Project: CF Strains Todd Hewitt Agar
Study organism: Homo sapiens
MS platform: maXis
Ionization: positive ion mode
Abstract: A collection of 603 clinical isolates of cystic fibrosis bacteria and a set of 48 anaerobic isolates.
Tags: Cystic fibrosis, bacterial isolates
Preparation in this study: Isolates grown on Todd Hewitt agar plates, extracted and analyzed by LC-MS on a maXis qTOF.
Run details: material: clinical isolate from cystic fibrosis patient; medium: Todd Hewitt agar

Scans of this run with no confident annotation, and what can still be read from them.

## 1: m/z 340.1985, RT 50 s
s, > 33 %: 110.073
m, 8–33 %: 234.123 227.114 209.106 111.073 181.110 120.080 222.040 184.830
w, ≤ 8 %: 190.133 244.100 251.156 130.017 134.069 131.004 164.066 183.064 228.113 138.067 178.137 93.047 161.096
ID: Ion C15H26N5O4+, likely [M+H]+ of C15H25N5O4; structure open.
Ranked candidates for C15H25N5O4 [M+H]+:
  CCC(C)C(NC(=O)C(C)NC(=O)C(N)Cc1cnc[nH]1)C(=O)O (0.16)
  CC(C)CC(N)C(=O)NC(C)C(=O)NC(Cc1cnc[nH]1)C(=O)O (0.07)
  CCC(C)C(NC(=O)C(N)Cc1cnc[nH]1)C(=O)NC(C)C(=O)O (0.06)
  CC(C)CC(NC(=O)C(C)NC(=O)C(N)Cc1cnc[nH]1)C(=O)O (0.06)
  CCC(C)C(N)C(=O)NC(Cc1cnc[nH]1)C(=O)NC(C)C(=O)O (0.03)
  something else (0.62)
Peaks:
  m/z 120.080 C8H10N+
  m/z 138.067 C6H8N3O+
  m/z 161.096 C11H13O+
  m/z 164.066 C4H10N3O4+
  m/z 190.133 C11H16N3+
  m/z 209.106 C14H13N2+
  m/z 227.114 C9H15N4O3+
  m/z 228.113 C13H14N3O+
  m/z 234.123 C12H16N3O2+

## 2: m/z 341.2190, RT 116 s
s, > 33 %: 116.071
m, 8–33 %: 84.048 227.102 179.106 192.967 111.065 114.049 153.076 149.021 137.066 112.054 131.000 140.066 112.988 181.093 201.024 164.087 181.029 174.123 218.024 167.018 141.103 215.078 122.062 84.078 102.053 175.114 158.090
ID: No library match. No formula scored well. Fragments with one fitting formula: 116.071 C5H10NO2+, 111.065 C4H7N4+.

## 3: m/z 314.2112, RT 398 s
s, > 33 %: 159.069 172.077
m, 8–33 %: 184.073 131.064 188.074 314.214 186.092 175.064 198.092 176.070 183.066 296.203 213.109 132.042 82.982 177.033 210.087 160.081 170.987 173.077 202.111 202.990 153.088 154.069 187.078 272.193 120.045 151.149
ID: Ion C20H28NO2+, likely [M+H]+ of C20H27NO2; structure open.

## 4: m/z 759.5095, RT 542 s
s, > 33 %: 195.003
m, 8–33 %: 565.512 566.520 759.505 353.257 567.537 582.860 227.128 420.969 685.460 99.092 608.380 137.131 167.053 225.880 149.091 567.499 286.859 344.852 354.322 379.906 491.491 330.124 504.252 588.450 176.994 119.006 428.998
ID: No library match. No formula scored well. Fragments with one fitting formula: 149.091 C5H13N2O3+, 99.092 C5H11N2+.

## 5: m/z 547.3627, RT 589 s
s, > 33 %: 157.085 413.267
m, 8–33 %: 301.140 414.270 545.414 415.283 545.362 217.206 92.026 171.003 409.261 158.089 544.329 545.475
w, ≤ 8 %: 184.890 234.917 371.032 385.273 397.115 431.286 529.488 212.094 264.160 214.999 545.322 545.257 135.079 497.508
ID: Tentative composition C32H51O7+.
Peaks:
  m/z 135.079 C9H11O+
  m/z 157.085 C8H13O3+
  m/z 301.140 C18H21O4+
  m/z 385.273 C25H37O3+
  m/z 413.267 C26H37O4+
  m/z 415.283 C26H39O4+

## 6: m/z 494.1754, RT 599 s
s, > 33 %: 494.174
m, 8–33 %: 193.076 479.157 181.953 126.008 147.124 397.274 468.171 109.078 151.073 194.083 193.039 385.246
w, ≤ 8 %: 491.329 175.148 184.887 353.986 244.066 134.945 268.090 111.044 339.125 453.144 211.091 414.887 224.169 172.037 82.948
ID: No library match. No formula scored well. Fragments with one fitting formula: 147.124 C5H15N4O+, 111.044 C6H7O2+.

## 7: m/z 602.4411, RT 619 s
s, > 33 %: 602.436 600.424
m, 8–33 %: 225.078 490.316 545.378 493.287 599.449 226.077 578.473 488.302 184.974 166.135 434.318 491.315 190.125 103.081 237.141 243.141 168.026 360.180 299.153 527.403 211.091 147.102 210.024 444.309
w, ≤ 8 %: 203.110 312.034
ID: Tentative composition C34H61NNaO6+. This scan alone may not settle the call.
